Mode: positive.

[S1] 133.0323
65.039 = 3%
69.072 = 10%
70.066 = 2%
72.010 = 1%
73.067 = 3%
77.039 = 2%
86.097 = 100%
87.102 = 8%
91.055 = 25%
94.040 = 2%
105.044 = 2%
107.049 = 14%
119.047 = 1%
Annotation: No formula scored well. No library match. tR 0.3 min.

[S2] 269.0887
110.036 = 3%
110.072 = 5% <C5H8N3+>
119.037 = 2%
135.031 = 2%
136.062 = 10%
137.046 = 100% <C5H5N4O+>
138.048 = 6%
152.057 = 20%
153.043 = 2%
153.058 = 1%
Annotation: Likely Inosine, O=c1nc[nH]c2c1ncn2C1OC(CO)C(O)C1O (C10H12N4O5, [M+H]+). Likely class: Purine nucleosides. Estimated probability 0.89. tR 0.4 min.
Structure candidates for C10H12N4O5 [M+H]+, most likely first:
0.89 Inosine, O=c1nc[nH]c2c1ncn2C1OC(CO)C(O)C1O
0.11 none of these

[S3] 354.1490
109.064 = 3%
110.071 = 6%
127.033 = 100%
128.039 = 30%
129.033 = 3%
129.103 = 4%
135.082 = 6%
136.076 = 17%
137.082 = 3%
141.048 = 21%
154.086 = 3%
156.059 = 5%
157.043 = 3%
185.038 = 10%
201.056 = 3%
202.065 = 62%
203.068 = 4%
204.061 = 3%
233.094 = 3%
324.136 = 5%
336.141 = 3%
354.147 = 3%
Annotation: Low-mass fragments fit 136.076 C8H10NO+, 110.071 C5H8N3+. No formula scored well. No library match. tR 0.4 min.

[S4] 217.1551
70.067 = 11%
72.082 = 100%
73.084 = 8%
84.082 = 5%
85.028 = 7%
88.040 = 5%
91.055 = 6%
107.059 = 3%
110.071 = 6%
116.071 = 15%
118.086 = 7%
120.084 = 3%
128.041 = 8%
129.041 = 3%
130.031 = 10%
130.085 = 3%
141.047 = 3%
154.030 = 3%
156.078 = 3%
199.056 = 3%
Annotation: Ion formula C10H21N2O3+; adduct and structure open. A better scan would help confirm this. tR 0.4 min.

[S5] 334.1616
86.098 = 36%
87.101 = 4%
88.040 = 7% <C3H6NO2+>
126.056 = 4% <C6H8NO2+>
129.104 = 5%
130.048 = 8%
141.069 = 5%
141.102 = 26% <C7H13N2O+>
144.064 = 5%
148.058 = 5%
156.103 = 27% <C8H14NO2+>
157.135 = 6% <C8H17N2O+>
159.081 = 4% <C11H11O+>
171.080 = 9%
173.129 = 20% <C8H17N2O2+>
183.114 = 10% <C9H15N2O2+>
184.100 = 7%
189.087 = 6%
200.132 = 5%
201.124 = 100% <C9H17N2O3+>
202.124 = 9%
229.120 = 4%
Annotation: C13H24N3O7+; most likely C13H23N3O7 as [M+H]+. No structure assigned. Estimated probability 0.84. tR 0.4 min.

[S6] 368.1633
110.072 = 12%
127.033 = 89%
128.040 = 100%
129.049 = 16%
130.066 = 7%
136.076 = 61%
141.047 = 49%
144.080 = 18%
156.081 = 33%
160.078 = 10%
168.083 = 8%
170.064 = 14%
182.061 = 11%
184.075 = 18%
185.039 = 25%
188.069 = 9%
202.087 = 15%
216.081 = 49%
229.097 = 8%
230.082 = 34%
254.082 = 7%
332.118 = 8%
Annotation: Low-mass fragments fit 156.081 C11H10N+, 130.066 C9H8N+. No formula scored well. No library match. tR 0.5 min.

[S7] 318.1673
70.066 = 9% <C4H8N+>
84.046 = 9%
86.098 = 100% <C5H12N+>
102.057 = 11%
116.072 = 9%
128.107 = 12% <C7H14NO+>
130.050 = 9% <C5H8NO3+>
141.102 = 27% <C7H13N2O+>
143.118 = 61% <C7H15N2O+>
148.061 = 24% <C5H10NO4+>
152.108 = 8% <C9H14NO+>
155.117 = 14%
156.101 = 29%
159.093 = 12% <C10H11N2+>
170.118 = 10% <C9H16NO2+>
173.130 = 52%
183.113 = 11% <C9H15N2O2+>
185.165 = 13% <C10H21N2O+>
197.128 = 14% <C10H17N2O2+>
200.144 = 14%
201.124 = 64% <C9H17N2O3+>
215.139 = 20% <C10H19N2O3+>
Annotation: C13H24N3O6+; most likely C13H23N3O6 as [M+H]+. No structure assigned. A better scan would help confirm this. Estimated probability 0.90. tR 0.6 min.
Structure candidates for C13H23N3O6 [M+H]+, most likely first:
0.09 Leu-Gly-Glu, CC(C)CC(N)C(=O)NCC(=O)NC(CCC(=O)O)C(=O)O
0.04 Ile-Gly-Glu, CCC(C)C(N)C(=O)NCC(=O)NC(CCC(=O)O)C(=O)O
0.87 none of these

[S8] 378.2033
72.082 = 9%
116.072 = 21%
129.102 = 7% <C6H13N2O+>
136.076 = 100% <C8H10NO+>
137.081 = 7%
159.091 = 5% <C10H11N2+>
235.144 = 16% <C13H19N2O2+>
Annotation: [M+H]+ of C19H27N3O5; probably Tyr-Val-Pro, CC(C)C(NC(=O)C(N)Cc1ccc(O)cc1)C(=O)N1CCCC1C(=O)O or a near isomer. Likely class: Carboxylic acids and derivatives. Estimated probability 0.78. tR 1.6 min.
Structure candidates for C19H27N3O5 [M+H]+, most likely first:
0.78 Tyr-Val-Pro, CC(C)C(NC(=O)C(N)Cc1ccc(O)cc1)C(=O)N1CCCC1C(=O)O
0.22 none of these

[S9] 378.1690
70.064 = 16% <C4H8N+>
86.096 = 21% <C5H12N+>
104.053 = 18% <C4H10NS+>
110.072 = 9% <C5H8N3+>
120.081 = 14% <C8H10N+>
125.072 = 13% <C6H9N2O+>
129.104 = 9%
136.078 = 9%
141.103 = 30% <C7H13N2O+>
150.059 = 21% <C5H12NO2S+>
156.103 = 18% <C8H14NO2+>
158.086 = 12%
164.108 = 16% <C10H14NO+>
166.085 = 9%
184.100 = 8%
185.092 = 38% <C8H13N2O3+>
200.129 = 33% <C10H18NO3+>
201.124 = 100% <C9H17N2O3+>
263.140 = 38% <C14H19N2O3+>
301.121 = 21%
323.196 = 11%
343.131 = 19%
Annotation: C15H28N3O6S+; most likely C15H27N3O6S as [M+H]+. No structure assigned. Likely class: Polypeptides. Estimated probability 0.89. tR 3.0 min.
Structure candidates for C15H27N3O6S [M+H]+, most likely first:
0.06 Asp-Leu-Met, CSCCC(NC(=O)C(CC(C)C)NC(=O)C(N)CC(=O)O)C(=O)O
0.06 Asp-Ile-Met, CCC(C)C(NC(=O)C(N)CC(=O)O)C(=O)NC(CCSC)C(=O)O
0.88 none of these

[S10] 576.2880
86.098 = 29% <C5H12N+>
136.076 = 4% <C8H10NO+>
201.123 = 40%
202.125 = 4%
215.104 = 4% <C9H15N2O4+>
215.144 = 5% <C15H19O+>
229.119 = 38% <C10H17N2O4+>
229.157 = 7%
230.159 = 4%
231.063 = 10% <C8H11N2O6+>
233.150 = 8% <C10H21N2O4+>
272.123 = 4%
272.162 = 7% <C12H22N3O4+>
316.150 = 4% <C13H22N3O6+>
330.166 = 6% <C14H24N3O6+>
344.146 = 100% <C14H22N3O7+>
345.141 = 13%
346.146 = 4%
411.223 = 5%
429.234 = 8%
445.196 = 9%
558.273 = 4%
Annotation: Ion formula probably C24H42N5O11+. Estimated probability 0.69. tR 3.0 min.

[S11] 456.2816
70.068 = 11%
72.083 = 10%
86.097 = 14% <C5H12N+>
116.071 = 6% <C5H10NO2+>
117.103 = 18% <C5H13N2O+>
120.080 = 5% <C8H10N+>
129.103 = 5% <C6H13N2O+>
141.101 = 6%
155.079 = 11%
181.096 = 6%
183.147 = 5%
185.162 = 5%
194.081 = 5% <C10H12NO3+>
209.094 = 11%
211.105 = 5% <C5H15N4O5+>
212.108 = 6% <C14H14NO+>
213.159 = 6%
215.139 = 43% <C10H19N2O3+>
228.138 = 9% <C15H18NO+>
229.155 = 100% <C11H21N2O3+>
230.157 = 10%
339.208 = 6%
Annotation: Ion formula probably C21H38N5O6+. Estimated probability 0.59. tR 3.1 min.

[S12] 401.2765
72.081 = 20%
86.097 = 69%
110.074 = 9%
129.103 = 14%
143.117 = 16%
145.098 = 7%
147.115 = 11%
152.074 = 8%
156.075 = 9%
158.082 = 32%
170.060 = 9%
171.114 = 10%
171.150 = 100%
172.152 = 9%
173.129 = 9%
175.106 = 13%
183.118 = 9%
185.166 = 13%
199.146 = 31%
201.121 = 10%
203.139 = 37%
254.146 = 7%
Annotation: Low-mass fragments fit 173.129 C8H17N2O2+, 171.150 C9H19N2O+, 158.082 C7H12NO3+, 145.098 C6H13N2O2+, 129.103 C6H13N2O+, 86.097 C5H12N+, 72.081 C4H10N+. No formula scored well. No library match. tR 3.1 min.

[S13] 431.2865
72.081 = 6% <C4H10N+>
86.097 = 68% <C5H12N+>
120.081 = 9% <C8H10N+>
127.089 = 7%
129.101 = 7%
130.049 = 8%
143.119 = 21% <C7H15N2O+>
147.078 = 11%
155.084 = 5%
171.115 = 9%
173.093 = 14% <C7H13N2O3+>
173.131 = 9%
183.112 = 5%
185.165 = 100% <C10H21N2O+>
186.168 = 7%
187.104 = 8%
199.182 = 18%
201.087 = 10% <C8H13N2O4+>
213.160 = 28% <C11H21N2O2+>
219.136 = 21% <C9H19N2O4+>
227.178 = 10%
260.161 = 8% <C11H22N3O4+>
Annotation: C20H39N4O6+; most likely C20H38N4O6 as [M+H]+. No structure assigned. Likely class: Polypeptides. Estimated probability 0.77. tR 3.1 min.

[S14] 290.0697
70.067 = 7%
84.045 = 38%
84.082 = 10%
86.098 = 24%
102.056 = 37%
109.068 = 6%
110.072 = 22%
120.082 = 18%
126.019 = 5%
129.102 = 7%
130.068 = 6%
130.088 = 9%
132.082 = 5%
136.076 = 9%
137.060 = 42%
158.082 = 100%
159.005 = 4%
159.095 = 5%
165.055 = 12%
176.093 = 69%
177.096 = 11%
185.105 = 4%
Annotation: Low-mass fragments fit 158.082 C7H12NO3+, 137.060 C8H9O2+, 136.076 C8H10NO+, 126.019 C5H4NO3+, 102.056 C4H8NO2+, 84.082 C5H10N+, 84.045 C4H6NO+. Formula candidates: C11H16NO6S+, score 0.36. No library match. tR 3.2 min.

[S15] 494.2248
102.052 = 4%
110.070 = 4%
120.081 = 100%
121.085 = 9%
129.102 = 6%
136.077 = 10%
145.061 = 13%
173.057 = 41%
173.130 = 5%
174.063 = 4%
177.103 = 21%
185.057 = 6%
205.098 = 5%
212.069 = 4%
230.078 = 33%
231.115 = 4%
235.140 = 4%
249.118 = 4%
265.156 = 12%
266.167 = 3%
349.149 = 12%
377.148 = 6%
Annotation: Low-mass fragments fit 145.061 C5H9N2O3+, 120.081 C8H10N+. No formula scored well. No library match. tR 3.3 min.

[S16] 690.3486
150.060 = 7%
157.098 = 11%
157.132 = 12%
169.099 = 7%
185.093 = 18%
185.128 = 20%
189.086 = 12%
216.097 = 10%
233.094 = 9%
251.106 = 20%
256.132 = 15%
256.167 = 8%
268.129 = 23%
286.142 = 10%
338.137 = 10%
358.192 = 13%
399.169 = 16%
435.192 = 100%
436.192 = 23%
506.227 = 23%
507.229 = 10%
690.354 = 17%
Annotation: Low-mass fragments fit 157.098 C7H13N2O2+. No formula scored well. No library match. tR 3.5 min.

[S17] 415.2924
72.083 = 10%
84.082 = 6% <C5H10N+>
86.097 = 69% <C5H12N+>
110.073 = 6%
116.071 = 6% <C5H10NO2+>
129.102 = 12% <C6H13N2O+>
136.076 = 8% <C8H10NO+>
144.078 = 5%
155.081 = 6%
156.073 = 6%
159.092 = 5% <C10H11N2+>
159.114 = 8% <C7H15N2O2+>
173.130 = 18% <C8H17N2O2+>
176.090 = 5%
185.165 = 100% <C10H21N2O+>
186.170 = 8%
197.128 = 8%
201.125 = 13%
203.139 = 34% <C9H19N2O3+>
213.160 = 44% <C11H21N2O2+>
214.160 = 5%
215.139 = 8% <C10H19N2O3+>
Annotation: C20H39N4O5+; most likely C20H38N4O5 as [M+H]+. No structure assigned. Estimated probability 0.90. tR 3.5 min.

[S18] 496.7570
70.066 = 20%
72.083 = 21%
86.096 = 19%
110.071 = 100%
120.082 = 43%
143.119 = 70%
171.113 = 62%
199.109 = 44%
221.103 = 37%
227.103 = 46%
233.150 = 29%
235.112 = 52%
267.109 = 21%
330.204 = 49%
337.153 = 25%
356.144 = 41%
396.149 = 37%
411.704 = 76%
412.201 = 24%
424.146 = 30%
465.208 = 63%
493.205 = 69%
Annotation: Low-mass fragments fit 143.119 C7H15N2O+, 110.071 C5H8N3+, 86.096 C5H12N+. No formula scored well. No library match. tR 3.5 min.

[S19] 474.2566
86.098 = 15% <C5H12N+>
110.072 = 3%
120.081 = 3%
129.103 = 5% <C6H13N2O+>
132.103 = 13% <C6H14NO2+>
141.104 = 7% <C7H13N2O+>
143.118 = 12% <C7H15N2O+>
156.101 = 9%
166.088 = 4%
171.076 = 2%
171.113 = 3%
183.113 = 4%
184.098 = 2%
187.109 = 3%
199.181 = 2%
201.124 = 100% <C9H17N2O3+>
202.128 = 10%
212.094 = 4% <C11H10N5+>
229.118 = 16%
247.130 = 13% <C10H19N2O5+>
286.138 = 2%
344.146 = 3%
Annotation: C20H36N5O8+; most likely C20H35N5O8 as [M+H]+. No structure assigned. Estimated probability 0.86. tR 3.6 min.

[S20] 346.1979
70.067 = 7%
84.046 = 9% <C4H6NO+>
86.098 = 100% <C5H12N+>
87.097 = 9%
102.055 = 25% <C4H8NO2+>
110.072 = 15% <C5H8N3+>
114.054 = 11%
120.081 = 30% <C8H10N+>
129.102 = 23% <C6H13N2O+>
132.080 = 9% <C9H10N+>
132.103 = 7%
136.075 = 8%
141.065 = 34% <C6H9N2O2+>
155.083 = 9% <C7H11N2O2+>
159.077 = 51% <C6H11N2O3+>
160.135 = 63% <C8H18NO2+>
161.136 = 8%
185.165 = 45% <C10H21N2O+>
197.131 = 9%
199.184 = 7%
213.160 = 8% <C11H21N2O2+>
231.171 = 13% <C11H23N2O3+>
Annotation: Ion formula probably C15H28N3O6+. This spectrum alone may not be enough to confirm it. Estimated probability 0.62. tR 3.7 min.

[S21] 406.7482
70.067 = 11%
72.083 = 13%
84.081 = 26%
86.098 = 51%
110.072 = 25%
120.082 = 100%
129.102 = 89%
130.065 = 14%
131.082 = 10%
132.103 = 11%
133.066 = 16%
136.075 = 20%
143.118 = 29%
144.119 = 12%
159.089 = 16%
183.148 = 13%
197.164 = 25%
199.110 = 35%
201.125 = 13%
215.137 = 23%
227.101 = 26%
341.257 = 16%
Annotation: Low-mass fragments fit 132.103 C6H14NO2+, 130.065 C9H8N+, 120.082 C8H10N+, 110.072 C5H8N3+, 84.081 C5H10N+. No formula scored well. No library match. tR 3.7 min.

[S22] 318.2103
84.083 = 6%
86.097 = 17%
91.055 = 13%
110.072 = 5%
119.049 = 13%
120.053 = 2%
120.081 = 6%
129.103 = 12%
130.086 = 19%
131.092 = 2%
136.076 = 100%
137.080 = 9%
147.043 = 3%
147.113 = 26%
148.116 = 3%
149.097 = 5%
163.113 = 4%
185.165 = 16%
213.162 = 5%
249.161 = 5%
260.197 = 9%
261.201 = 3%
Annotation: Low-mass fragments fit 147.113 C6H15N2O2+, 91.055 C7H7+, 86.097 C5H12N+. Formula candidates: C16H32NO3S+, score 0.43. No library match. tR 3.7 min.

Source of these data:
Source given for the study: food metagenome
MS platform: maXis
Method: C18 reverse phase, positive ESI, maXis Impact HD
Extract: ethanol-water
Material: food
Study: GFOP - Food - Plate1-26;28
